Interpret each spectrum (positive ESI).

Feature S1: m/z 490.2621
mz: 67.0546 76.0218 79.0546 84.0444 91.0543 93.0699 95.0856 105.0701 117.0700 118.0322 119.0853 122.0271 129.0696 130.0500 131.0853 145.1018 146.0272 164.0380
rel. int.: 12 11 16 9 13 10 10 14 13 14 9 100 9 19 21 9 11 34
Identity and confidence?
Candidate ion formulas, none certain: C27H40NO5S+ 0.82. If C27H40NO5S+: peaks explained: 164.0380 C5H10NO3S+, 146.0272 C5H8NO2S+, 145.1018 C11H13+, 131.0853 C10H11+, 130.0500 C5H8NO3+, 129.0696 C10H9+, 122.0271 C3H8NO2S+, 119.0853 C9H11+, 118.0322 C4H8NOS+, 117.0700 C9H9+, 105.0701 C8H9+, 95.0856 C7H11+, 93.0699 C7H9+, 91.0543 C7H7+, 84.0444 C4H6NO+, 79.0546 C6H7+, 76.0218 C2H6NS+, 67.0546 C5H7+. Observed at 389 s.

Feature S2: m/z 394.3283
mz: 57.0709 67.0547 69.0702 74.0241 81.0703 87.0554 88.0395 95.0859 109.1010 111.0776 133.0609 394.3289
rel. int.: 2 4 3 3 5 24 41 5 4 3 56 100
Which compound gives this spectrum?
Fragments with one fitting formula: 109.1010 C8H13+, 95.0859 C7H11+, 88.0395 C3H6NO2+, 87.0554 C3H7N2O+, 81.0703 C6H9+, 74.0241 C2H4NO2+, 69.0702 C5H9+, 67.0547 C5H7+. Observed at 389 s.

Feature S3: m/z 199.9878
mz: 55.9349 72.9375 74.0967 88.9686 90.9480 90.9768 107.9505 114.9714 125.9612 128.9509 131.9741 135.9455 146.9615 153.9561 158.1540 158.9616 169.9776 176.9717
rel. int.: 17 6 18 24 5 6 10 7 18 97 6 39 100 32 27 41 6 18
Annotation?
Likely inorganic or metal-containing ion. Confidence 0.80. Observed at 401 s.

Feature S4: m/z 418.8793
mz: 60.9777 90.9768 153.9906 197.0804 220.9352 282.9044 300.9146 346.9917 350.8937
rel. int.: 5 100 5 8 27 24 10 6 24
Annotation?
Likely inorganic or metal-containing ion. Confidence 0.80. Observed at 401 s.

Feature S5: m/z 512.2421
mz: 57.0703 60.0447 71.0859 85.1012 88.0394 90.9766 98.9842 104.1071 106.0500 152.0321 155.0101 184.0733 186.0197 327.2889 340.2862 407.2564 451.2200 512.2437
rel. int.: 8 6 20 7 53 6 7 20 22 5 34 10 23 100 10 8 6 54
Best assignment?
Fragments with one fitting formula: 106.0500 C3H8NO3+, 104.1071 C5H14NO+, 88.0394 C3H6NO2+, 85.1012 C6H13+, 71.0859 C5H11+, 60.0447 C2H6NO+, 57.0703 C4H9+. Often a marker: 104.1071 (choline); isomers are possible. Observed at 391 s.

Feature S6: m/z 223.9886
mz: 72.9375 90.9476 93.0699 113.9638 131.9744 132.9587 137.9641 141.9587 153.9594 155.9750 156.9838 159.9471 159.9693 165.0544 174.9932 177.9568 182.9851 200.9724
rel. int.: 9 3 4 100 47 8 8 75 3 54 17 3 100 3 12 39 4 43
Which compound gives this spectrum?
Likely inorganic or metal-containing ion. Confidence 0.80. Observed at 391 s.

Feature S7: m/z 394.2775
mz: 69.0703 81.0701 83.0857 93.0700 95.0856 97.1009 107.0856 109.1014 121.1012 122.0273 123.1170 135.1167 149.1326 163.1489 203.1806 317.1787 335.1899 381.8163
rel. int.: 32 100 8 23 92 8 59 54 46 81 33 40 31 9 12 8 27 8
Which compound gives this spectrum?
[M+H]+ of C23H39NO2S; best candidate, uncertain: S-geranylgeranyl-cysteine, CC(C)=CCCC(C)=CCCC(C)=CCCC(C)=CCSCC(N)C(=O)O. Confidence 0.57. Observed at 382 s.
Peaks: 69.0703 = C5H9+; 81.0701 = C6H9+; 83.0857 = C6H11+; 93.0700 = C7H9+; 95.0856 = C7H11+; 97.1009 = C7H13+; 107.0856 = C8H11+; 109.1014 = C8H13+; 121.1012 = C9H13+; 122.0273 = C3H8NO2S+; 123.1170 = C9H15+; 135.1167 = C10H15+; 149.1326 = C11H17+; 163.1489 = C12H19+; 203.1806 = C15H23+
Possible structures for C23H39NO2S [M+H]+ (probability): S-geranylgeranyl-cysteine, CC(C)=CCCC(C)=CCCC(C)=CCCC(C)=CCSCC(N)C(=O)O, p=0.57; CC(C)=CCCC(C)=CCC(C=C(C)CCC=C(C)C)SCC(N)C(=O)O, p=0.06; CC(C)=CCCC(C)=CCCC(C)=CCCC(C)=CCNC(CS)C(=O)O, p=0.05; CC(C)=CCCC(C)=CCCC(C)=CCCC(C)=CCOC(=O)C(N)CS, p=0.03; none of these, p=0.29

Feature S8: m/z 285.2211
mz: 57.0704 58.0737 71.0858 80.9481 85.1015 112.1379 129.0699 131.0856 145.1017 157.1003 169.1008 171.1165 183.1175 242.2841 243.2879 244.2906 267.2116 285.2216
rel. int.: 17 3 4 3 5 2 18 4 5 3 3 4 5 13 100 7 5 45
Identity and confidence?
Ion formula C20H29O+; adduct and structure open. This scan alone may not settle the call. Much of the strong signal is not assigned to this ion. Observed at 386 s.

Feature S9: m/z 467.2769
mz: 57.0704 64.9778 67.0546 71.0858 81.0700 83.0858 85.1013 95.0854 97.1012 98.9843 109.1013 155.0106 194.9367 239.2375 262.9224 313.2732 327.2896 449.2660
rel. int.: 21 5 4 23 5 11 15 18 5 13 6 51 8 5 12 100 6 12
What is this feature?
Best ion formula, uncertain: C22H44O8P+. Likely class: Glycerophospholipids. Confidence 0.68. Observed at 394 s.
Peaks: 57.0704 = C4H9+; 67.0546 = C5H7+; 71.0858 = C5H11+; 81.0700 = C6H9+; 83.0858 = C6H11+; 85.1013 = C6H13+; 95.0854 = C7H11+; 97.1012 = C7H13+; 98.9843 = H4O4P+; 109.1013 = C8H13+; 155.0106 = C3H8O5P+; 239.2375 = C16H31O+; 313.2732 = C19H37O3+; 327.2896 = C20H39O3+; 449.2660 = C22H42O7P+ loss of H2O

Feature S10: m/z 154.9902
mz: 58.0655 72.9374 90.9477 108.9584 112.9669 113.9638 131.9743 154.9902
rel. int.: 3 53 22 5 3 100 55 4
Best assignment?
Likely inorganic or metal-containing ion. Confidence 0.80. Observed at 396 s.

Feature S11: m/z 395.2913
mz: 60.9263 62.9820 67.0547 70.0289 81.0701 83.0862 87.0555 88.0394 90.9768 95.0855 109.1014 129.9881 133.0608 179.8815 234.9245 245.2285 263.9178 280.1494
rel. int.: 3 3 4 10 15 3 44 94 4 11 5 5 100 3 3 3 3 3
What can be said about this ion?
Tentatively the lipid FA 18:2 amide of asparagine (C22H38N2O4, [M+H]+). Confidence 0.68. Observed at 390 s.
Peaks: 70.0289 = C3H4NO+; 81.0701 = C6H9+; 87.0555 = C3H7N2O+; 88.0394 = C3H6NO2+; 95.0855 = C7H11+; 109.1014 = C8H13+; 133.0608 = C4H9N2O3+

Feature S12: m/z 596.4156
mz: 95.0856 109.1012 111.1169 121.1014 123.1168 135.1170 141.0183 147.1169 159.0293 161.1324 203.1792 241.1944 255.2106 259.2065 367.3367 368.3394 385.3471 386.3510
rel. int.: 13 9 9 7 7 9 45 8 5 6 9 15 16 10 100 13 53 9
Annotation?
Ion C33H58NO8+, likely [M+NH4]+ of C33H54O8; structure open. Confidence 0.72. Observed at 392 s.
Peaks: 95.0856 = C7H11+; 109.1012 = C8H13+; 111.1169 = C8H15+; 121.1014 = C9H13+; 123.1168 = C9H15+; 135.1170 = C10H15+; 141.0183 = C6H5O4+; 147.1169 = C11H15+; 159.0293 = C6H7O5+; 161.1324 = C12H17+; 203.1792 = C15H23+; 241.1944 = C18H25+; 255.2106 = C19H27+; 259.2065 = C18H27O+; 367.3367 = C27H43+; 385.3471 = C27H45O+

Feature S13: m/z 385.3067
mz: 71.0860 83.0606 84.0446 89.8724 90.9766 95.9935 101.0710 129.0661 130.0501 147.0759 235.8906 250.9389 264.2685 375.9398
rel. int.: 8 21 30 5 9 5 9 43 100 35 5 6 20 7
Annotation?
[M+H]+ of C21H40N2O4; probably Gln-C16:0, CCCCCCCCCCCCCCCC(=O)NC(CCC(N)=O)C(=O)O or a near isomer. Confidence 0.87. Observed at 402 s.
Peaks: 71.0860 = C5H11+; 83.0606 = C4H7N2+; 84.0446 = C4H6NO+; 101.0710 = C4H9N2O+; 129.0661 = C5H9N2O2+; 130.0501 = C5H8NO3+; 147.0759 = C5H11N2O3+; 264.2685 = C18H34N+
Possible structures for C21H40N2O4 [M+H]+ (probability): Gln-C16:0, CCCCCCCCCCCCCCCC(=O)NC(CCC(N)=O)C(=O)O, p=0.87; none of these, p=0.13

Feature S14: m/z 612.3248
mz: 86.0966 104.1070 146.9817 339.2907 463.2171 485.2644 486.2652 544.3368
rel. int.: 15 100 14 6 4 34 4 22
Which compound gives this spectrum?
Fragments with one fitting formula: 104.1070 C5H14NO+, 86.0966 C5H12N+. Often a marker: 104.1070 (choline), 86.0966 (leucine or isoleucine immonium); isomers are possible. Observed at 385 s.

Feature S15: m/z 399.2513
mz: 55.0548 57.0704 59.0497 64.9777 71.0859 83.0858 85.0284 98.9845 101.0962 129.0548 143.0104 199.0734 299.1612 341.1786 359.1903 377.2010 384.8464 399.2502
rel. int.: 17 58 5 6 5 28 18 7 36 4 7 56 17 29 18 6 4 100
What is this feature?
[M+H]+ of C18H39O7P; best candidate, uncertain: Tri(butoxyethyl)phosphate, CCCCOCCOP(=O)(OCCOCCCC)OCCOCCCC. Confidence 0.63. Observed at 392 s.
Peaks: 55.0548 = C4H7+; 57.0704 = C4H9+; 59.0497 = C3H7O+; 71.0859 = C5H11+; 83.0858 = C6H11+; 85.0284 = C4H5O2+; 98.9845 = H4O4P+; 101.0962 = C6H13O+; 129.0548 = C6H9O3+; 143.0104 = C2H8O5P+; 199.0734 = C6H16O5P+; 299.1612 = C12H28O6P+; 399.2502 = C18H40O7P+ precursor
Possible structures for C18H39O7P [M+H]+ (probability): Tri(butoxyethyl)phosphate, CCCCOCCOP(=O)(OCCOCCCC)OCCOCCCC, p=0.63; tris(2-butan-2-yloxyethyl) phosphate, CCC(C)OCCOP(=O)(OCCOC(C)CC)OCCOC(C)CC, p=0.05; tris[2-(2-methylpropoxy)ethyl] phosphate, CC(C)COCCOP(=O)(OCCOCC(C)C)OCCOCC(C)C, p=0.05; none of these, p=0.27

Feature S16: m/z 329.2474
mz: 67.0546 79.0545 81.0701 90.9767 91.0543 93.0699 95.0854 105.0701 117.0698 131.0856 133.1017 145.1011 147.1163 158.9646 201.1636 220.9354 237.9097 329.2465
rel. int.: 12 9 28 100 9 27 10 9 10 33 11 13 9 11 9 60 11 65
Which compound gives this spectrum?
Ion formula C22H33O2+; adduct and structure open. Observed at 400 s.

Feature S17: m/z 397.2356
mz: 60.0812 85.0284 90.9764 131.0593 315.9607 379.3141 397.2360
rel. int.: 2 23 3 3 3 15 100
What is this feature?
Fragments with one fitting formula: 85.0284 C4H5O2+, 60.0812 C3H10N+. Often a marker: 85.0284 (the acylcarnitine marker); isomers are possible. Observed at 387 s.

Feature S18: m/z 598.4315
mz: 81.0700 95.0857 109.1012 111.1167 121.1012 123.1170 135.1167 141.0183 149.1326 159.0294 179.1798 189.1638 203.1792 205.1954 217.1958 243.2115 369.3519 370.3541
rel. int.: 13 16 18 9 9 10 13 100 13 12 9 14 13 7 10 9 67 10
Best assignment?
Best ion formula, uncertain: C33H60NO8+. Confidence 0.59. Observed at 386 s.
Peaks: 81.0700 = C6H9+; 95.0857 = C7H11+; 109.1012 = C8H13+; 111.1167 = C8H15+; 121.1012 = C9H13+; 123.1170 = C9H15+; 135.1167 = C10H15+; 141.0183 = C6H5O4+; 149.1326 = C11H17+; 159.0294 = C6H7O5+; 179.1798 = C13H23+; 189.1638 = C14H21+; 203.1792 = C15H23+; 205.1954 = C15H25+; 217.1958 = C16H25+; 243.2115 = C18H27+; 369.3519 = C27H45+

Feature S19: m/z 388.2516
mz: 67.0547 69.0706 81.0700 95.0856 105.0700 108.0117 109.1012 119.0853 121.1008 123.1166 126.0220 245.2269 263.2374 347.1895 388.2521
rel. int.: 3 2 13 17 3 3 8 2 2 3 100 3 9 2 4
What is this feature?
Probably FA 18:2 amide of taurine, C20H37NO4S, as [M+H]+. Confidence 0.82. Observed at 382 s.
Peaks: 81.0700 = C6H9+; 95.0856 = C7H11+; 109.1012 = C8H13+; 126.0220 = C2H8NO3S+; 263.2374 = C18H31O+; 388.2521 = C20H38NO4S+ precursor

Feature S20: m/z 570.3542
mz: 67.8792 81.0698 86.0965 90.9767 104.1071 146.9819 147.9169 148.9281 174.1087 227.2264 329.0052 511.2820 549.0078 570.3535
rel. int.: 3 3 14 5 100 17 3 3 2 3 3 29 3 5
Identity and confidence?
Tentatively the lipid LPC 20:2 (C28H54NO7P, [M+Na]+). Confidence 0.53. Observed at 397 s.
Peaks: 86.0965 = C5H12N+; 104.1071 = C5H14NO+; 146.9819 = C2H5NaO4P+; 511.2820 = C25H45NaO7P+ loss of C3H9N; 570.3535 = C28H54NNaO7P+ precursor

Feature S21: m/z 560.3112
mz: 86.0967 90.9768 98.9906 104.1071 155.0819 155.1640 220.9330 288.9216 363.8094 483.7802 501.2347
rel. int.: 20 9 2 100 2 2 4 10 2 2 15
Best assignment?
Probably LPC 18:1, C26H52NO7P, as [M+K]+. Another ion of the same compound would help confirm this. Confidence 0.88. Observed at 385 s.
Peaks: 86.0967 = C5H12N+; 104.1071 = C5H14NO+

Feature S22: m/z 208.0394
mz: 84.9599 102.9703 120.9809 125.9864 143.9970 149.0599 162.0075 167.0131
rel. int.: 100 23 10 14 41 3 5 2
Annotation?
Reads as calcium adduct ion (CaC7H10N3O2+). Confidence 0.80. Observed at 401 s.

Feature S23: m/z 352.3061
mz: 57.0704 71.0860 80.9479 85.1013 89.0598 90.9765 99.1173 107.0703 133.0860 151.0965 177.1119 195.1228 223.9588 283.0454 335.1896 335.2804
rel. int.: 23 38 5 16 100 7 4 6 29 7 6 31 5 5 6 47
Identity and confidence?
Tentatively 2-[2-[2-(2-decoxyethoxy)ethoxy]ethoxy]ethanol, CCCCCCCCCCOCCOCCOCCOCCO or a related isomer (C18H38O5, [M+NH4]+). Likely class: Organooxygen compounds. Confidence 0.62. Observed at 382 s.
Peaks: 57.0704 = C4H9+; 71.0860 = C5H11+; 85.1013 = C6H13+; 107.0703 = C4H11O3+; 151.0965 = C6H15O4+; 195.1228 = C8H19O5+; 335.2804 = C18H39O5+ loss of NH3
Possible structures for C18H38O5 [M+NH4]+ (probability): 2-[2-[2-(2-decoxyethoxy)ethoxy]ethoxy]ethanol, CCCCCCCCCCOCCOCCOCCOCCO, p=0.62; 2-[2-[2-[2-(8-methylnonoxy)ethoxy]ethoxy]ethoxy]ethanol, CC(C)CCCCCCCOCCOCCOCCOCCO, p=0.07; none of these, p=0.31

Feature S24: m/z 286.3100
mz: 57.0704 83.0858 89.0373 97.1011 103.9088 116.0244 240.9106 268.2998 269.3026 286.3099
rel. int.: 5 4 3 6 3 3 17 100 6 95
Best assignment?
Tentatively 1-aminooctadecan-4-ol, CCCCCCCCCCCCCCC(O)CCCN or a related isomer (C18H39NO, [M+H]+). Confidence 0.53. Observed at 383 s.
Peaks: 57.0704 = C4H9+; 83.0858 = C6H11+; 97.1011 = C7H13+; 268.2998 = C18H38N+ loss of H2O; 286.3099 = C18H40NO+ precursor

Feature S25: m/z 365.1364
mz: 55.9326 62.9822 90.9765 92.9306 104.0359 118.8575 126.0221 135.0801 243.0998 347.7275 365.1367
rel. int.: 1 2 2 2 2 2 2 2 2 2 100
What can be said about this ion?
Best ion formula, uncertain: C20H22NaO5+. This scan alone may not settle the call. Observed at 392 s.
